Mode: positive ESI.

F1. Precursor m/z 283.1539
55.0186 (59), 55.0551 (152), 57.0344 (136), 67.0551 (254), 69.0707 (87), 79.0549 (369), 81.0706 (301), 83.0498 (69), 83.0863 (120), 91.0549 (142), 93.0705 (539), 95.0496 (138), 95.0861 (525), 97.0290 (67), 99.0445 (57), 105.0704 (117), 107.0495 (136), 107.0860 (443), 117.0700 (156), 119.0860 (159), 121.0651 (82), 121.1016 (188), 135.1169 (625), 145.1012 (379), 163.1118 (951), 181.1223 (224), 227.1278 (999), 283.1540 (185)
Ion C15H23O5+, likely [M+H]+ of C15H22O5; structure open. CE 27.5.
Annotated peaks: 55.0186 = C3H3O+; 55.0551 = C4H7+; 57.0344 = C3H5O+; 67.0551 = C5H7+; 69.0707 = C5H9+; 79.0549 = C6H7+; 81.0706 = C6H9+; 83.0498 = C5H7O+; 83.0863 = C6H11+; 91.0549 = C7H7+; 93.0705 = C7H9+; 95.0496 = C6H7O+; 95.0861 = C7H11+; 97.0290 = C5H5O2+; 99.0445 = C5H7O2+; 105.0704 = C8H9+; 107.0495 = C7H7O+; 107.0860 = C8H11+; 117.0700 = C9H9+; 119.0860 = C9H11+; 121.0651 = C8H9O+; 121.1016 = C9H13+; 135.1169 = C10H15+; 145.1012 = C11H13+; 163.1118 = C11H15O+; 181.1223 = C11H17O2+; 227.1278 = C12H19O4+ (C3H4O lost); 283.1540 = precursor

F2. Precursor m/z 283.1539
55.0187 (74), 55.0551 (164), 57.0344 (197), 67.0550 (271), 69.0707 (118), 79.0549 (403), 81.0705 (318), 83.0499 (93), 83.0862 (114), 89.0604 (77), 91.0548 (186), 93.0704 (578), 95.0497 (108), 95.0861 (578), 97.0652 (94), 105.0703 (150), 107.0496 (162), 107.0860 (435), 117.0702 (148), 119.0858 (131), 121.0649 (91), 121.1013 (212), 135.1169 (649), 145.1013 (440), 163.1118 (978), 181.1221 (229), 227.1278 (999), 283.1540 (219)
Ion C15H23O5+, likely [M+H]+ of C15H22O5; structure open. CE 27.5.
Annotated peaks: 55.0187 = C3H3O+; 55.0551 = C4H7+; 57.0344 = C3H5O+; 67.0550 = C5H7+; 69.0707 = C5H9+; 79.0549 = C6H7+; 81.0705 = C6H9+; 83.0499 = C5H7O+; 83.0862 = C6H11+; 89.0604 = C4H9O2+; 91.0548 = C7H7+; 93.0704 = C7H9+; 95.0497 = C6H7O+; 95.0861 = C7H11+; 97.0652 = C6H9O+; 105.0703 = C8H9+; 107.0496 = C7H7O+; 107.0860 = C8H11+; 117.0702 = C9H9+; 119.0858 = C9H11+; 121.0649 = C8H9O+; 121.1013 = C9H13+; 135.1169 = C10H15+; 145.1013 = C11H13+; 163.1118 = C11H15O+; 181.1221 = C11H17O2+; 227.1278 = C12H19O4+ (C3H4O lost); 283.1540 = precursor

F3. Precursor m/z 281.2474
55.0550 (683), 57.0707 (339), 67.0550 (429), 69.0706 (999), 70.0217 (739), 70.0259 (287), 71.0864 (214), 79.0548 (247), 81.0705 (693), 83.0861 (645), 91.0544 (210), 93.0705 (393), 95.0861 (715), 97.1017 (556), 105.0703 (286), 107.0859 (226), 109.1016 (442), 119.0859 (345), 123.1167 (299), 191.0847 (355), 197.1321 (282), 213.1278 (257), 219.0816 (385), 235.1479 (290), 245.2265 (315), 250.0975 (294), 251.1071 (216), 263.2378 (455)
The ion is C18H33O2+. Likely class: Fatty Acyls. CE 27.5.
Annotated peaks: 55.0550 = C4H7+; 57.0707 = C4H9+; 67.0550 = C5H7+; 69.0706 = C5H9+; 71.0864 = C5H11+; 79.0548 = C6H7+; 81.0705 = C6H9+; 83.0861 = C6H11+; 91.0544 = C7H7+; 93.0705 = C7H9+; 95.0861 = C7H11+; 97.1017 = C7H13+; 105.0703 = C8H9+; 107.0859 = C8H11+; 109.1016 = C8H13+; 119.0859 = C9H11+; 123.1167 = C9H15+; 245.2265 = C18H29+ (2 H2O lost); 263.2378 = C18H31O+ (H2O lost)

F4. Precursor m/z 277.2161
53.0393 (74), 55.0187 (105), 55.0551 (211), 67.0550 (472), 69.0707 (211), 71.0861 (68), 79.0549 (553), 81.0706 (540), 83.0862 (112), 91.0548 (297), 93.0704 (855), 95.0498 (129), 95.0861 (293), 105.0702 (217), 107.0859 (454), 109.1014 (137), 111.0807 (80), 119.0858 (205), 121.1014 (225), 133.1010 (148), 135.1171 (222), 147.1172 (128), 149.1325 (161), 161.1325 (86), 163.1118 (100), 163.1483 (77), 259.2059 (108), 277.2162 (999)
Tentatively the lipid FA 18:3;O (C18H30O3, [M+H-H2O]+). CE 27.5.
Annotated peaks: 53.0393 = C4H5+; 55.0187 = C3H3O+; 55.0551 = C4H7+; 67.0550 = C5H7+; 69.0707 = C5H9+; 71.0861 = C5H11+; 79.0549 = C6H7+; 81.0706 = C6H9+; 83.0862 = C6H11+; 91.0548 = C7H7+; 93.0704 = C7H9+; 95.0498 = C6H7O+; 95.0861 = C7H11+; 105.0702 = C8H9+; 107.0859 = C8H11+; 109.1014 = C8H13+; 111.0807 = C7H11O+; 119.0858 = C9H11+; 121.1014 = C9H13+; 133.1010 = C10H13+; 135.1171 = C10H15+; 147.1172 = C11H15+; 149.1325 = C11H17+; 161.1325 = C12H17+; 163.1118 = C11H15O+; 163.1483 = C12H19+; 259.2059 = C18H27O+ (H2O lost); 277.2162 = precursor

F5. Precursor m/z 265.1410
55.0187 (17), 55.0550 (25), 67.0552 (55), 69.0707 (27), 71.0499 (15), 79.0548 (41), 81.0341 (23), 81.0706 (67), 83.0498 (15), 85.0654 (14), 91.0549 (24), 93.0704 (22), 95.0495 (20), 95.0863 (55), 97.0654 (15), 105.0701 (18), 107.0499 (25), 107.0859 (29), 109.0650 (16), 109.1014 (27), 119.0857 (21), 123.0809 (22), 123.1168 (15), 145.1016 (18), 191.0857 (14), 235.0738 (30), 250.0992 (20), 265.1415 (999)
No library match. Formula: undetermined. Low-mass fragments fit 123.1168 C9H15+, 123.0809 C8H11O+, 109.1014 C8H13+, 109.0650 C7H9O+, 107.0859 C8H11+, 97.0654 C6H9O+, 95.0495 C6H7O+, 93.0704 C7H9+, 85.0654 C5H9O+, 81.0341 C5H5O+, 79.0548 C6H7+. CE 27.5.

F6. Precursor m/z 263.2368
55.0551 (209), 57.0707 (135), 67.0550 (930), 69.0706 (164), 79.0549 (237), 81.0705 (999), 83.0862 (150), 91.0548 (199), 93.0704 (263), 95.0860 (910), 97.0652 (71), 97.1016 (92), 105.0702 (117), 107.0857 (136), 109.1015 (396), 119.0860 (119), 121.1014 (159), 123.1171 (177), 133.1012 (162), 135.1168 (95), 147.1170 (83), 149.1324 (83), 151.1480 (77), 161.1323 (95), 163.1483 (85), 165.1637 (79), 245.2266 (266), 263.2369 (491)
The ion is C18H31O+. Likely class: Fatty Acyls. CE 27.5.
Annotated peaks: 55.0551 = C4H7+; 57.0707 = C4H9+; 67.0550 = C5H7+; 69.0706 = C5H9+; 79.0549 = C6H7+; 81.0705 = C6H9+; 83.0862 = C6H11+; 91.0548 = C7H7+; 93.0704 = C7H9+; 95.0860 = C7H11+; 97.0652 = C6H9O+; 97.1016 = C7H13+; 105.0702 = C8H9+; 107.0857 = C8H11+; 109.1015 = C8H13+; 119.0860 = C9H11+; 121.1014 = C9H13+; 123.1171 = C9H15+; 133.1012 = C10H13+; 135.1168 = C10H15+; 147.1170 = C11H15+; 149.1324 = C11H17+; 151.1480 = C11H19+; 161.1323 = C12H17+; 163.1483 = C12H19+; 165.1637 = C12H21+ (C6H10O lost); 245.2266 = C18H29+ (H2O lost); 263.2369 = precursor

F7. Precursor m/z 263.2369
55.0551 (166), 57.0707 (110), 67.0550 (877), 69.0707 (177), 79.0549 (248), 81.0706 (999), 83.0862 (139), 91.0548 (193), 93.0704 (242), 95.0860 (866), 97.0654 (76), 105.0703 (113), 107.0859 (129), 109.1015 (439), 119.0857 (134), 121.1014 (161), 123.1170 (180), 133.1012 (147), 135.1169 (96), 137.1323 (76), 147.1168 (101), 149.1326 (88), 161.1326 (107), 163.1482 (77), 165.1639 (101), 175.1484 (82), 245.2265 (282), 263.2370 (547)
The ion is C18H31O+. Likely class: Fatty Acyls. CE 27.5.
Annotated peaks: 55.0551 = C4H7+; 57.0707 = C4H9+; 67.0550 = C5H7+; 69.0707 = C5H9+; 79.0549 = C6H7+; 81.0706 = C6H9+; 83.0862 = C6H11+; 91.0548 = C7H7+; 93.0704 = C7H9+; 95.0860 = C7H11+; 97.0654 = C6H9O+; 105.0703 = C8H9+; 107.0859 = C8H11+; 109.1015 = C8H13+; 119.0857 = C9H11+; 121.1014 = C9H13+; 123.1170 = C9H15+; 133.1012 = C10H13+; 135.1169 = C10H15+; 137.1323 = C10H17+; 147.1168 = C11H15+; 149.1326 = C11H17+; 161.1326 = C12H17+; 163.1482 = C12H19+; 165.1639 = C12H21+ (C6H10O lost); 175.1484 = C13H19+ (C5H12O lost); 245.2265 = C18H29+ (H2O lost); 263.2370 = precursor

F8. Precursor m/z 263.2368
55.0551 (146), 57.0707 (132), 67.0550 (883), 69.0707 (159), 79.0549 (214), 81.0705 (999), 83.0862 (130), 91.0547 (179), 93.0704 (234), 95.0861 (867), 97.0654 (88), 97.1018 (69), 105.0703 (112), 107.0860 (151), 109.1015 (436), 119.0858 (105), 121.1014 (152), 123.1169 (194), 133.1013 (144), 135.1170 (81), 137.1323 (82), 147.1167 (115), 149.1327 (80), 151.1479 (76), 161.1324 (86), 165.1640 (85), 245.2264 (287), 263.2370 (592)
The ion is C18H31O+. Likely class: Fatty Acyls. CE 27.5.
Annotated peaks: 55.0551 = C4H7+; 57.0707 = C4H9+; 67.0550 = C5H7+; 69.0707 = C5H9+; 79.0549 = C6H7+; 81.0705 = C6H9+; 83.0862 = C6H11+; 91.0547 = C7H7+; 93.0704 = C7H9+; 95.0861 = C7H11+; 97.0654 = C6H9O+; 97.1018 = C7H13+; 105.0703 = C8H9+; 107.0860 = C8H11+; 109.1015 = C8H13+; 119.0858 = C9H11+; 121.1014 = C9H13+; 123.1169 = C9H15+; 133.1013 = C10H13+; 135.1170 = C10H15+; 137.1323 = C10H17+; 147.1167 = C11H15+; 149.1327 = C11H17+; 151.1479 = C11H19+; 161.1324 = C12H17+; 165.1640 = C12H21+ (C6H10O lost); 245.2264 = C18H29+ (H2O lost); 263.2370 = precursor

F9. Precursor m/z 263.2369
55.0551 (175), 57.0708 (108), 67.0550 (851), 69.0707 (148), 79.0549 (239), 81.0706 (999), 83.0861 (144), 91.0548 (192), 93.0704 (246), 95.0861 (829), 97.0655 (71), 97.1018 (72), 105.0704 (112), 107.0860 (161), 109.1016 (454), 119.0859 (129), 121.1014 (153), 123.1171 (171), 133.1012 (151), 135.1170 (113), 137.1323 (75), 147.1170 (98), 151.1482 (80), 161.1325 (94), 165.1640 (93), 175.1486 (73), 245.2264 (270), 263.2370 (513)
The ion is C18H31O+. Likely class: Fatty Acyls. CE 27.5.
Annotated peaks: 55.0551 = C4H7+; 57.0708 = C4H9+; 67.0550 = C5H7+; 69.0707 = C5H9+; 79.0549 = C6H7+; 81.0706 = C6H9+; 83.0861 = C6H11+; 91.0548 = C7H7+; 93.0704 = C7H9+; 95.0861 = C7H11+; 97.0655 = C6H9O+; 97.1018 = C7H13+; 105.0704 = C8H9+; 107.0860 = C8H11+; 109.1016 = C8H13+; 119.0859 = C9H11+; 121.1014 = C9H13+; 123.1171 = C9H15+; 133.1012 = C10H13+; 135.1170 = C10H15+; 137.1323 = C10H17+; 147.1170 = C11H15+; 151.1482 = C11H19+; 161.1325 = C12H17+; 165.1640 = C12H21+ (C6H10O lost); 175.1486 = C13H19+ (C5H12O lost); 245.2264 = C18H29+ (H2O lost); 263.2370 = precursor

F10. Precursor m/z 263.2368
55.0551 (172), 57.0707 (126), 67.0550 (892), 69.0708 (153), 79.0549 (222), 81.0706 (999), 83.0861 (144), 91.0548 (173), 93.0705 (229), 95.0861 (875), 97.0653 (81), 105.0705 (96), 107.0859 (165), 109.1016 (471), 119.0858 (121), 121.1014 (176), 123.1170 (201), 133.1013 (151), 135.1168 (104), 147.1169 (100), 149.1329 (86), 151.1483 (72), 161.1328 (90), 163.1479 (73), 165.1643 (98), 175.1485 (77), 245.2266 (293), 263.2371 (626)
The ion is C18H31O+. Likely class: Fatty Acyls. CE 27.5.
Annotated peaks: 55.0551 = C4H7+; 57.0707 = C4H9+; 67.0550 = C5H7+; 69.0708 = C5H9+; 79.0549 = C6H7+; 81.0706 = C6H9+; 83.0861 = C6H11+; 91.0548 = C7H7+; 93.0705 = C7H9+; 95.0861 = C7H11+; 97.0653 = C6H9O+; 105.0705 = C8H9+; 107.0859 = C8H11+; 109.1016 = C8H13+; 119.0858 = C9H11+; 121.1014 = C9H13+; 123.1170 = C9H15+; 133.1013 = C10H13+; 135.1168 = C10H15+; 147.1169 = C11H15+; 149.1329 = C11H17+; 151.1483 = C11H19+; 161.1328 = C12H17+; 163.1479 = C12H19+; 165.1643 = C12H21+ (C6H10O lost); 175.1485 = C13H19+ (C5H12O lost); 245.2266 = C18H29+ (H2O lost); 263.2371 = precursor

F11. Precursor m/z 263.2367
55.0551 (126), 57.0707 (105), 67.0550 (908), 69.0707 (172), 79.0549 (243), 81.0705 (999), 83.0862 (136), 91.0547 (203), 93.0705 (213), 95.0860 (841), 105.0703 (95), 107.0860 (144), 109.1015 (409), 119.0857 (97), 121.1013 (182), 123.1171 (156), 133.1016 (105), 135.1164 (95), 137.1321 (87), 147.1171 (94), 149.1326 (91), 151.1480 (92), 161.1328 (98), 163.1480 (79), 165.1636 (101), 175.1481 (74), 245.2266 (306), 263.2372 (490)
The ion is C18H31O+. Likely class: Fatty Acyls. CE 27.5.
Annotated peaks: 55.0551 = C4H7+; 57.0707 = C4H9+; 67.0550 = C5H7+; 69.0707 = C5H9+; 79.0549 = C6H7+; 81.0705 = C6H9+; 83.0862 = C6H11+; 91.0547 = C7H7+; 93.0705 = C7H9+; 95.0860 = C7H11+; 105.0703 = C8H9+; 107.0860 = C8H11+; 109.1015 = C8H13+; 119.0857 = C9H11+; 121.1013 = C9H13+; 123.1171 = C9H15+; 133.1016 = C10H13+; 135.1164 = C10H15+; 137.1321 = C10H17+; 147.1171 = C11H15+; 149.1326 = C11H17+; 151.1480 = C11H19+; 161.1328 = C12H17+; 163.1480 = C12H19+; 165.1636 = C12H21+ (C6H10O lost); 175.1481 = C13H19+ (C5H12O lost); 245.2266 = C18H29+ (H2O lost); 263.2372 = precursor

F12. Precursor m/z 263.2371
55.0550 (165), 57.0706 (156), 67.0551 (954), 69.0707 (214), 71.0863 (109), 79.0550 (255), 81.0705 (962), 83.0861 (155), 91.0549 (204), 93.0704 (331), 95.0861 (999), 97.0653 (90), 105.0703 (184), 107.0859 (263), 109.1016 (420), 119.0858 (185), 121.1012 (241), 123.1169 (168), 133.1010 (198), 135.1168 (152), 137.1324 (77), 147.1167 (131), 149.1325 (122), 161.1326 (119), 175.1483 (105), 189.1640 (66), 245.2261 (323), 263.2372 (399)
The ion is C18H31O+. Likely class: Fatty Acyls. CE 27.5.
Annotated peaks: 55.0550 = C4H7+; 57.0706 = C4H9+; 67.0551 = C5H7+; 69.0707 = C5H9+; 71.0863 = C5H11+; 79.0550 = C6H7+; 81.0705 = C6H9+; 83.0861 = C6H11+; 91.0549 = C7H7+; 93.0704 = C7H9+; 95.0861 = C7H11+; 97.0653 = C6H9O+; 105.0703 = C8H9+; 107.0859 = C8H11+; 109.1016 = C8H13+; 119.0858 = C9H11+; 121.1012 = C9H13+; 123.1169 = C9H15+; 133.1010 = C10H13+; 135.1168 = C10H15+; 137.1324 = C10H17+; 147.1167 = C11H15+; 149.1325 = C11H17+; 161.1326 = C12H17+; 175.1483 = C13H19+ (C5H12O lost); 189.1640 = C14H21+ (C4H10O lost); 245.2261 = C18H29+ (H2O lost); 263.2372 = precursor

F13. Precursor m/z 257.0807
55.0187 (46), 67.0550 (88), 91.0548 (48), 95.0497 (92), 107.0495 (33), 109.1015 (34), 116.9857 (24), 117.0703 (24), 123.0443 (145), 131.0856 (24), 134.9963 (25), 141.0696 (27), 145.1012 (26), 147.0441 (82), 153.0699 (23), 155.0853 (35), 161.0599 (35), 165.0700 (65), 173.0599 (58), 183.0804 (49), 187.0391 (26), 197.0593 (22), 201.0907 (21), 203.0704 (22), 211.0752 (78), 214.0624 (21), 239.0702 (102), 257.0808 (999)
[M+H]+ of C15H12O4; probably Demethyl medicarpin, Oc1ccc2c(c1)OC1c3ccc(O)cc3OCC21 or a near isomer. CE 27.5.
Structure candidates for C15H12O4 [M+H]+, most likely first: Demethyl medicarpin, Oc1ccc2c(c1)OC1c3ccc(O)cc3OCC21 (0.37); other (0.63)
Annotated peaks: 55.0187 = C3H3O+; 67.0550 = C5H7+; 91.0548 = C7H7+; 95.0497 = C6H7O+; 107.0495 = C7H7O+; 117.0703 = C9H9+; 123.0443 = C7H7O2+; 141.0696 = C11H9+; 147.0441 = C9H7O2+; 153.0699 = C12H9+; 155.0853 = C12H11+; 161.0599 = C10H9O2+ (C5H4O2 lost); 165.0700 = C13H9+ (C2H4O4 lost); 173.0599 = C11H9O2+ (C4H4O2 lost); 183.0804 = C13H11O+ (C2H2O3 lost); 187.0391 = C11H7O3+ (C4H6O lost); 197.0593 = C13H9O2+ (C2H4O2 lost); 201.0907 = C13H13O2+ (C2O2 lost); 203.0704 = C12H11O3+ (C3H2O lost); 211.0752 = C14H11O2+ (CH2O2 lost); 214.0624 = C13H10O3+•; 239.0702 = C15H11O3+ (H2O lost); 257.0808 = precursor

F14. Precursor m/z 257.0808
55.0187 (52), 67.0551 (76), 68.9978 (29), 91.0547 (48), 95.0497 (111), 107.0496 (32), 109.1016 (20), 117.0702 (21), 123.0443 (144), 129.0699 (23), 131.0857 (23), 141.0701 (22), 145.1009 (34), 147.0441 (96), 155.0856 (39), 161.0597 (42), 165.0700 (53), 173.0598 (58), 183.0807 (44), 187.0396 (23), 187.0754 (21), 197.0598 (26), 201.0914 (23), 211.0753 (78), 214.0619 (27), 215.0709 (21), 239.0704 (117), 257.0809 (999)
[M+H]+ of C15H12O4; probably Demethyl medicarpin, Oc1ccc2c(c1)OC1c3ccc(O)cc3OCC21 or a near isomer. CE 27.5.
Structure candidates for C15H12O4 [M+H]+, most likely first: Demethyl medicarpin, Oc1ccc2c(c1)OC1c3ccc(O)cc3OCC21 (0.37); other (0.63)
Annotated peaks: 55.0187 = C3H3O+; 67.0551 = C5H7+; 68.9978 = C3HO2+; 91.0547 = C7H7+; 95.0497 = C6H7O+; 107.0496 = C7H7O+; 117.0702 = C9H9+; 123.0443 = C7H7O2+; 129.0699 = C10H9+; 141.0701 = C11H9+; 147.0441 = C9H7O2+; 155.0856 = C12H11+; 161.0597 = C10H9O2+ (C5H4O2 lost); 165.0700 = C13H9+ (C2H4O4 lost); 173.0598 = C11H9O2+ (C4H4O2 lost); 183.0807 = C13H11O+ (C2H2O3 lost); 187.0396 = C11H7O3+ (C4H6O lost); 187.0754 = C12H11O2+ (C3H2O2 lost); 197.0598 = C13H9O2+ (C2H4O2 lost); 201.0914 = C13H13O2+ (C2O2 lost); 211.0753 = C14H11O2+ (CH2O2 lost); 215.0709 = C13H11O3+ (C2H2O lost); 239.0704 = C15H11O3+ (H2O lost); 257.0809 = precursor

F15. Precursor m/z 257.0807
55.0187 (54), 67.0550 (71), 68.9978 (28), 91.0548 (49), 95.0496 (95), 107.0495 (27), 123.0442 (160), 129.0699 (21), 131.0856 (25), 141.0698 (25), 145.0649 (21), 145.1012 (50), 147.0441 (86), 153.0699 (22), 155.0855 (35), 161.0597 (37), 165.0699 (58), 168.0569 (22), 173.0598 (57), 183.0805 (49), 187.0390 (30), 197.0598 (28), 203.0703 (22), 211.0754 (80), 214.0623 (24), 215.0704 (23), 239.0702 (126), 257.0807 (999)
[M+H]+ of C15H12O4; probably Demethyl medicarpin, Oc1ccc2c(c1)OC1c3ccc(O)cc3OCC21 or a near isomer. CE 27.5.
Structure candidates for C15H12O4 [M+H]+, most likely first: Demethyl medicarpin, Oc1ccc2c(c1)OC1c3ccc(O)cc3OCC21 (0.37); other (0.63)
Annotated peaks: 55.0187 = C3H3O+; 67.0550 = C5H7+; 68.9978 = C3HO2+; 91.0548 = C7H7+; 95.0496 = C6H7O+; 107.0495 = C7H7O+; 123.0442 = C7H7O2+; 129.0699 = C10H9+; 141.0698 = C11H9+; 145.0649 = C10H9O+; 147.0441 = C9H7O2+; 153.0699 = C12H9+; 155.0855 = C12H11+; 161.0597 = C10H9O2+ (C5H4O2 lost); 165.0699 = C13H9+ (C2H4O4 lost); 168.0569 = C12H8O+•; 173.0598 = C11H9O2+ (C4H4O2 lost); 183.0805 = C13H11O+ (C2H2O3 lost); 187.0390 = C11H7O3+ (C4H6O lost); 197.0598 = C13H9O2+ (C2H4O2 lost); 203.0703 = C12H11O3+ (C3H2O lost); 211.0754 = C14H11O2+ (CH2O2 lost); 214.0623 = C13H10O3+•; 215.0704 = C13H11O3+ (C2H2O lost); 239.0702 = C15H11O3+ (H2O lost); 257.0807 = precursor

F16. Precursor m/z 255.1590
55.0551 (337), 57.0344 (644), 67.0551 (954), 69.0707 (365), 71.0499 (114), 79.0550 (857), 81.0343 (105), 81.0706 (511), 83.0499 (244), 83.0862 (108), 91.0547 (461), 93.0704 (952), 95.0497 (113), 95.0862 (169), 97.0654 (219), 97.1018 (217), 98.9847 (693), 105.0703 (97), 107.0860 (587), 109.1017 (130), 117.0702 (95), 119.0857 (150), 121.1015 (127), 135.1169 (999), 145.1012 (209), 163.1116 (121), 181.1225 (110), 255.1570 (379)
Ion C14H23O4+, likely [M+H]+ of C14H22O4; structure open. CE 27.5.
Annotated peaks: 55.0551 = C4H7+; 57.0344 = C3H5O+; 67.0551 = C5H7+; 69.0707 = C5H9+; 71.0499 = C4H7O+; 79.0550 = C6H7+; 81.0343 = C5H5O+; 81.0706 = C6H9+; 83.0499 = C5H7O+; 83.0862 = C6H11+; 91.0547 = C7H7+; 93.0704 = C7H9+; 95.0497 = C6H7O+; 95.0862 = C7H11+; 97.0654 = C6H9O+; 97.1018 = C7H13+; 105.0703 = C8H9+; 107.0860 = C8H11+; 109.1017 = C8H13+; 117.0702 = C9H9+; 119.0857 = C9H11+; 121.1015 = C9H13+; 135.1169 = C10H15+; 145.1012 = C11H13+; 163.1116 = C11H15O+ (C3H8O3 lost); 181.1225 = C11H17O2+ (C3H6O2 lost); 255.1570 = precursor

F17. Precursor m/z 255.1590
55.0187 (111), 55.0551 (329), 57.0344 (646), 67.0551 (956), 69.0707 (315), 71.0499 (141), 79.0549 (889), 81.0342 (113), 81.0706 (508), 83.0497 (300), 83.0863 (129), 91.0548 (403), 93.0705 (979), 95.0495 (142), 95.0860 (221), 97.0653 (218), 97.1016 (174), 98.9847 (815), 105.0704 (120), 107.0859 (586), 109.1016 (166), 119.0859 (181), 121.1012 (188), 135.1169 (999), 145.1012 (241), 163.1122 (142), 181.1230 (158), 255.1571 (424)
Ion C14H23O4+, likely [M+H]+ of C14H22O4; structure open. CE 27.5.
Annotated peaks: 55.0187 = C3H3O+; 55.0551 = C4H7+; 57.0344 = C3H5O+; 67.0551 = C5H7+; 69.0707 = C5H9+; 71.0499 = C4H7O+; 79.0549 = C6H7+; 81.0342 = C5H5O+; 81.0706 = C6H9+; 83.0497 = C5H7O+; 83.0863 = C6H11+; 91.0548 = C7H7+; 93.0705 = C7H9+; 95.0495 = C6H7O+; 95.0860 = C7H11+; 97.0653 = C6H9O+; 97.1016 = C7H13+; 105.0704 = C8H9+; 107.0859 = C8H11+; 109.1016 = C8H13+; 119.0859 = C9H11+; 121.1012 = C9H13+; 135.1169 = C10H15+; 145.1012 = C11H13+; 163.1122 = C11H15O+ (C3H8O3 lost); 181.1230 = C11H17O2+ (C3H6O2 lost); 255.1571 = precursor

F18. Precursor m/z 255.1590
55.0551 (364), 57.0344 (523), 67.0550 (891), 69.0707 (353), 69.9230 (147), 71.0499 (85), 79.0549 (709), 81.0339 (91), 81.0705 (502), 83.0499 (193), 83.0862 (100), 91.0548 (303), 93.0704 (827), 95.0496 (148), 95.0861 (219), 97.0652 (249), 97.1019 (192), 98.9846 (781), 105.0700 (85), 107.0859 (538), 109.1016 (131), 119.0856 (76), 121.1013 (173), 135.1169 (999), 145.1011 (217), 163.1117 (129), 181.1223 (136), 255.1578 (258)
Ion C14H23O4+, likely [M+H]+ of C14H22O4; structure open. CE 27.5.
Annotated peaks: 55.0551 = C4H7+; 57.0344 = C3H5O+; 67.0550 = C5H7+; 69.0707 = C5H9+; 71.0499 = C4H7O+; 79.0549 = C6H7+; 81.0339 = C5H5O+; 81.0705 = C6H9+; 83.0499 = C5H7O+; 83.0862 = C6H11+; 91.0548 = C7H7+; 93.0704 = C7H9+; 95.0496 = C6H7O+; 95.0861 = C7H11+; 97.0652 = C6H9O+; 97.1019 = C7H13+; 105.0700 = C8H9+; 107.0859 = C8H11+; 109.1016 = C8H13+; 119.0856 = C9H11+; 121.1013 = C9H13+; 135.1169 = C10H15+; 145.1011 = C11H13+; 163.1117 = C11H15O+ (C3H8O3 lost); 181.1223 = C11H17O2+ (C3H6O2 lost); 255.1578 = precursor

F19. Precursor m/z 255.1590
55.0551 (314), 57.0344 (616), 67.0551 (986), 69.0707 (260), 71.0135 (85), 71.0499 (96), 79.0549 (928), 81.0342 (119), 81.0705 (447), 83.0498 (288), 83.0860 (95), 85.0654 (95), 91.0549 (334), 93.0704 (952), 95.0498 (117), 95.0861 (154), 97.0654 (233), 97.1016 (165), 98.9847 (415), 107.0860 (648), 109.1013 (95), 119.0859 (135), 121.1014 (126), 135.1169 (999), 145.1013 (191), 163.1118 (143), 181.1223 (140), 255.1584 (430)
Ion C14H23O4+, likely [M+H]+ of C14H22O4; structure open. CE 27.5.
Annotated peaks: 55.0551 = C4H7+; 57.0344 = C3H5O+; 67.0551 = C5H7+; 69.0707 = C5H9+; 71.0135 = C3H3O2+; 71.0499 = C4H7O+; 79.0549 = C6H7+; 81.0342 = C5H5O+; 81.0705 = C6H9+; 83.0498 = C5H7O+; 83.0860 = C6H11+; 85.0654 = C5H9O+; 91.0549 = C7H7+; 93.0704 = C7H9+; 95.0498 = C6H7O+; 95.0861 = C7H11+; 97.0654 = C6H9O+; 97.1016 = C7H13+; 107.0860 = C8H11+; 109.1013 = C8H13+; 119.0859 = C9H11+; 121.1014 = C9H13+; 135.1169 = C10H15+; 145.1013 = C11H13+; 163.1118 = C11H15O+ (C3H8O3 lost); 181.1223 = C11H17O2+ (C3H6O2 lost); 255.1584 = precursor

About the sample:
Species named by the depositors: Artocarpus heterophyllus
MS platform: Q Exactive
Data set: Reference metabolome of Artocarpus heterophyllus, several tissues, redundant spectra removed
